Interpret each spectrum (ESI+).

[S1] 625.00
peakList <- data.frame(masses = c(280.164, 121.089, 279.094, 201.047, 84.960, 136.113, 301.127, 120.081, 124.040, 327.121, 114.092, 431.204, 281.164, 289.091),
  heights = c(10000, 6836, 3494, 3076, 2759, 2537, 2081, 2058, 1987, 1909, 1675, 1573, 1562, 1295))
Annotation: Likely inorganic or metal-containing ion. This scan alone may not settle the call. Estimated probability 0.78. Retention time: 151 s.

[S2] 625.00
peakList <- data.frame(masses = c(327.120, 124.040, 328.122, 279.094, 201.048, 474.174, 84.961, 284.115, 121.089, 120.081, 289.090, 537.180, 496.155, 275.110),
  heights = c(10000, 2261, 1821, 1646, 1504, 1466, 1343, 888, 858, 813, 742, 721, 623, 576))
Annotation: Likely inorganic or metal-containing ion. This scan alone may not settle the call. Estimated probability 0.78. Retention time: 154 s.

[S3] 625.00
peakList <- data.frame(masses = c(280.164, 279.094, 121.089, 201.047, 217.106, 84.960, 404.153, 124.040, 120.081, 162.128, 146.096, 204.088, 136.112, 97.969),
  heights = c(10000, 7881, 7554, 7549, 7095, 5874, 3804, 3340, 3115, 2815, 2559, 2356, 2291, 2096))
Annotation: Likely inorganic or metal-containing ion. This scan alone may not settle the call. Estimated probability 0.78. Retention time: 149 s.

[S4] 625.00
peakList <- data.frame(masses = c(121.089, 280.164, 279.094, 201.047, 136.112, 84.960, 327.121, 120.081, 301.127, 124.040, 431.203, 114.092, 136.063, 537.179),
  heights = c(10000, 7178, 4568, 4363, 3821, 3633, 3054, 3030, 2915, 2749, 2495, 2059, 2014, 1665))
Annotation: Likely inorganic or metal-containing ion. This scan alone may not settle the call. Estimated probability 0.78. Retention time: 151 s.

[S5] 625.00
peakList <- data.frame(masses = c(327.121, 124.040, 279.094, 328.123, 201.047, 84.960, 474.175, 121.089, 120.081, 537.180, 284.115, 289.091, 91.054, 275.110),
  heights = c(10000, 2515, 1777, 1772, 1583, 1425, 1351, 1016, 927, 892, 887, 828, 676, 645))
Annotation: Likely inorganic or metal-containing ion. This scan alone may not settle the call. Estimated probability 0.78. Retention time: 154 s.

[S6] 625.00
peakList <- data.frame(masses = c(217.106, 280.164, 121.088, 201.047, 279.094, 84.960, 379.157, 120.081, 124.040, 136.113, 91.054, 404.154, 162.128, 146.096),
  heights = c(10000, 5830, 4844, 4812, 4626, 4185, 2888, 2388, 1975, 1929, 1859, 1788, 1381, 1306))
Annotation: Likely inorganic or metal-containing ion. This scan alone may not settle the call. Estimated probability 0.78. Retention time: 148 s.

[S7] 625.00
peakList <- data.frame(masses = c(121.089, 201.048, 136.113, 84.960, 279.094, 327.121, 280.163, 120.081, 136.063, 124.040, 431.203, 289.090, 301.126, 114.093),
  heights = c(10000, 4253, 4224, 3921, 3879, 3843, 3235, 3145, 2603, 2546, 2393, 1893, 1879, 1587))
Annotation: Likely inorganic or metal-containing ion. This scan alone may not settle the call. Estimated probability 0.78. Retention time: 152 s.

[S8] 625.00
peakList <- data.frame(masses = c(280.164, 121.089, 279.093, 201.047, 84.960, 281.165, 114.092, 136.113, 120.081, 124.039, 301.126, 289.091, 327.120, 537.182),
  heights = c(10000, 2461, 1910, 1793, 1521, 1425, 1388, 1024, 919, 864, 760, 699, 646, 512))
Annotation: Likely inorganic or metal-containing ion. This scan alone may not settle the call. Estimated probability 0.78. Retention time: 151 s.

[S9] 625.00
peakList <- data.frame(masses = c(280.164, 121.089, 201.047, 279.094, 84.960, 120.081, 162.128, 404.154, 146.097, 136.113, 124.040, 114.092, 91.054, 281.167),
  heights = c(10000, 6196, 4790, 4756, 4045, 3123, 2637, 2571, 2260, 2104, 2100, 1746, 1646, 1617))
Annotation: Likely inorganic or metal-containing ion. This scan alone may not settle the call. Estimated probability 0.78. Retention time: 149 s.

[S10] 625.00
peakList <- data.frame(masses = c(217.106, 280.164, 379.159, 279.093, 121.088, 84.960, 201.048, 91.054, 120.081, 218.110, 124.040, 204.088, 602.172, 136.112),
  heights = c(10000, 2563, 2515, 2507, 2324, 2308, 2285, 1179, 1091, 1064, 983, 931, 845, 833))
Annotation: Likely inorganic or metal-containing ion. This scan alone may not settle the call. Estimated probability 0.78. Retention time: 148 s.

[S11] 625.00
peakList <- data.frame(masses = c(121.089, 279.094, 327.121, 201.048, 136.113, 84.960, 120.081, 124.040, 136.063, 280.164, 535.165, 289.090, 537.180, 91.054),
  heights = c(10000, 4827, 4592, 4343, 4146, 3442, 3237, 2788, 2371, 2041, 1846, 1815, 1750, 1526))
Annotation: Likely inorganic or metal-containing ion. This scan alone may not settle the call. Estimated probability 0.78. Retention time: 152 s.

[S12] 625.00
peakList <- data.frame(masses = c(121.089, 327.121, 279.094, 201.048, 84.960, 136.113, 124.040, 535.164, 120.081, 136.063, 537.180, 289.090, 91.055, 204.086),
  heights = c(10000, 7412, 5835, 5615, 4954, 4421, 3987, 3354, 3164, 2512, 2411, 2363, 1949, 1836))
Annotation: Likely inorganic or metal-containing ion. This scan alone may not settle the call. Estimated probability 0.78. Retention time: 152 s.

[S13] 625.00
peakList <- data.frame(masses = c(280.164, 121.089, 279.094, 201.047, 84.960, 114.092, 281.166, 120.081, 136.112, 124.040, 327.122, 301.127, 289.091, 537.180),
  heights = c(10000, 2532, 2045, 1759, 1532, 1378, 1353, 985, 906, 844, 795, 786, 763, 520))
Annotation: Likely inorganic or metal-containing ion. This scan alone may not settle the call. Estimated probability 0.78. Retention time: 150 s.

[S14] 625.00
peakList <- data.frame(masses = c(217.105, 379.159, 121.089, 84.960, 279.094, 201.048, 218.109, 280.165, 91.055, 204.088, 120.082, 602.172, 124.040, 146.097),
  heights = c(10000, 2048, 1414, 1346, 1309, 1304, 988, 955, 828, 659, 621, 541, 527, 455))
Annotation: Likely inorganic or metal-containing ion. This scan alone may not settle the call. Estimated probability 0.78. Retention time: 148 s.

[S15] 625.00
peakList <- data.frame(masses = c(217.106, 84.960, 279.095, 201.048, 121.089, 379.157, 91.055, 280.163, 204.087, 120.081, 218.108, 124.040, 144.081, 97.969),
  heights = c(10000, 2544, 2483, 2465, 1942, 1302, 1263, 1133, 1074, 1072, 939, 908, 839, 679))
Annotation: Likely inorganic or metal-containing ion. This scan alone may not settle the call. Estimated probability 0.78. Retention time: 147 s.

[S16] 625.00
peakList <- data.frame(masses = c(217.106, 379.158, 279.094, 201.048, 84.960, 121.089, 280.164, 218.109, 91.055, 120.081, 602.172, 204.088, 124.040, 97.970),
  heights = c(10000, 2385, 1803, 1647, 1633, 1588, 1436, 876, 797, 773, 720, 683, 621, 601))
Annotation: Likely inorganic or metal-containing ion. This scan alone may not settle the call. Estimated probability 0.78. Retention time: 148 s.

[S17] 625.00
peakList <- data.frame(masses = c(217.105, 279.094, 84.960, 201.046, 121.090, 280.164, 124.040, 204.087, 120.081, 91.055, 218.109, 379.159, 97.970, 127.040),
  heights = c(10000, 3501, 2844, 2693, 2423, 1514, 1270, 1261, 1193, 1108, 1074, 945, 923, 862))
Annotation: Likely inorganic or metal-containing ion. This scan alone may not settle the call. Estimated probability 0.78. Retention time: 146 s.

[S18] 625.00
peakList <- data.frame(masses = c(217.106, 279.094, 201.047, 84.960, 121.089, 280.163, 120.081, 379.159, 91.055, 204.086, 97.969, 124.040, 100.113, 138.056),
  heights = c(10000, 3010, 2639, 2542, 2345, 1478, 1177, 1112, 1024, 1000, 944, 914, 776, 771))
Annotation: Likely inorganic or metal-containing ion. This scan alone may not settle the call. Estimated probability 0.78. Retention time: 146 s.

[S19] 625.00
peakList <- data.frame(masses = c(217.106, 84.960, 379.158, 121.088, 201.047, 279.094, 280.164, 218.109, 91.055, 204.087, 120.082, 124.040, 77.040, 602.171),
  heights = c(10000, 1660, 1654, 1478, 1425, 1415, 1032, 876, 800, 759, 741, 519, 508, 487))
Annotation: Likely inorganic or metal-containing ion. This scan alone may not settle the call. Estimated probability 0.78. Retention time: 147 s.

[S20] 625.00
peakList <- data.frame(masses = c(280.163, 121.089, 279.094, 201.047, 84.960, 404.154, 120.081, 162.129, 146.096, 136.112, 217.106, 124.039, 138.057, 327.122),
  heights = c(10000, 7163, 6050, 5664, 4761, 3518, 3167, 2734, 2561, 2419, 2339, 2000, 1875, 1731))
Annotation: Likely inorganic or metal-containing ion. This scan alone may not settle the call. Estimated probability 0.78. Retention time: 149 s.

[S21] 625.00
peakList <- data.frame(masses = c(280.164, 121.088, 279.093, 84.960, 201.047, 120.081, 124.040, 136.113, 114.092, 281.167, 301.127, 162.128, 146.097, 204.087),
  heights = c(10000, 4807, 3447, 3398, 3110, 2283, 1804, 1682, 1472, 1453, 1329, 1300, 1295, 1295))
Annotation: Likely inorganic or metal-containing ion. This scan alone may not settle the call. Estimated probability 0.78. Retention time: 150 s.

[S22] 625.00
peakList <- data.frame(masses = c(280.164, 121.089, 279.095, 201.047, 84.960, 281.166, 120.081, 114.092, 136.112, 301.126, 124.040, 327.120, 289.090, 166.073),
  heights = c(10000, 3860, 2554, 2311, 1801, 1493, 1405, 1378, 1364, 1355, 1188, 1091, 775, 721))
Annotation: Likely inorganic or metal-containing ion. This scan alone may not settle the call. Estimated probability 0.78. Retention time: 151 s.

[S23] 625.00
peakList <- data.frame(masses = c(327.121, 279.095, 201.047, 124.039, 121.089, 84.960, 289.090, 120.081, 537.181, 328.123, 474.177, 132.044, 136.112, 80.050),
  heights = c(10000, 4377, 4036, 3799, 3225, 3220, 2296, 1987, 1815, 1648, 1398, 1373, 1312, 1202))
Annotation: Likely inorganic or metal-containing ion. This scan alone may not settle the call. Estimated probability 0.78. Retention time: 153 s.

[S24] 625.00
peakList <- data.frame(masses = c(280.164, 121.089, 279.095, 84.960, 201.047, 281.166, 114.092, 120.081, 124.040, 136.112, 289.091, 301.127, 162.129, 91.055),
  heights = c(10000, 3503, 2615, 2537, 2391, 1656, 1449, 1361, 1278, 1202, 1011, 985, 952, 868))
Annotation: Likely inorganic or metal-containing ion. This scan alone may not settle the call. Estimated probability 0.78. Retention time: 150 s.

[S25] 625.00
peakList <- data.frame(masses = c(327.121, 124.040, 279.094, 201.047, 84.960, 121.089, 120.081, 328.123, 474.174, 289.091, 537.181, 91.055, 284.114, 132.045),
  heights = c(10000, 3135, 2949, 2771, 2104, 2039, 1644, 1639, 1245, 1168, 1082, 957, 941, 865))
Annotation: Likely inorganic or metal-containing ion. This scan alone may not settle the call. Estimated probability 0.78. Retention time: 153 s.

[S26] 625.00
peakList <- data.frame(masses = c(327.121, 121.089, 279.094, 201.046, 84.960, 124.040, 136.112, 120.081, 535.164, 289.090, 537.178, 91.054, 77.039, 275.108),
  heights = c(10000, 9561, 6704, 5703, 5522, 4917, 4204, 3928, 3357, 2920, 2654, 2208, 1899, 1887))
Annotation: Likely inorganic or metal-containing ion. This scan alone may not settle the call. Estimated probability 0.78. Retention time: 153 s.

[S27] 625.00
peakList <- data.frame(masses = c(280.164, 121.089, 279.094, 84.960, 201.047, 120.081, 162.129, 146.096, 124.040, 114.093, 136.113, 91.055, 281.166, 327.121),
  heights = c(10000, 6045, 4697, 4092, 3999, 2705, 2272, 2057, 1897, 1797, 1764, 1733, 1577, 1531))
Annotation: Likely inorganic or metal-containing ion. This scan alone may not settle the call. Estimated probability 0.78. Retention time: 150 s.

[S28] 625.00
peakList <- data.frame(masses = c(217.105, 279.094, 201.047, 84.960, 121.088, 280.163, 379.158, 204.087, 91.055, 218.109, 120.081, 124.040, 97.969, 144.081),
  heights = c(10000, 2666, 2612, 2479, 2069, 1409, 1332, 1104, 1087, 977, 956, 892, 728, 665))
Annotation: Likely inorganic or metal-containing ion. This scan alone may not settle the call. Estimated probability 0.78. Retention time: 147 s.

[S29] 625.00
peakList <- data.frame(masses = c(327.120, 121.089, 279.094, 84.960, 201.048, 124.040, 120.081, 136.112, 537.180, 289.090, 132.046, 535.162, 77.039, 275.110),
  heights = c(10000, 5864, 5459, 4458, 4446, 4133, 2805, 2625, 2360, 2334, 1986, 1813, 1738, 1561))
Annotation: Likely inorganic or metal-containing ion. This scan alone may not settle the call. Estimated probability 0.78. Retention time: 153 s.

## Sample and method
Source given for the study: cover crops
Study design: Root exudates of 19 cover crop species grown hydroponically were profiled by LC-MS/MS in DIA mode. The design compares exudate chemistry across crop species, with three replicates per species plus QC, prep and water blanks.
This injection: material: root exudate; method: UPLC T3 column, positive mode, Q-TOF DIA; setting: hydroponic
Title: CoverCrop RootExudates LCMS/MS DIA
Tags: cover crops, root exudates
MassIVE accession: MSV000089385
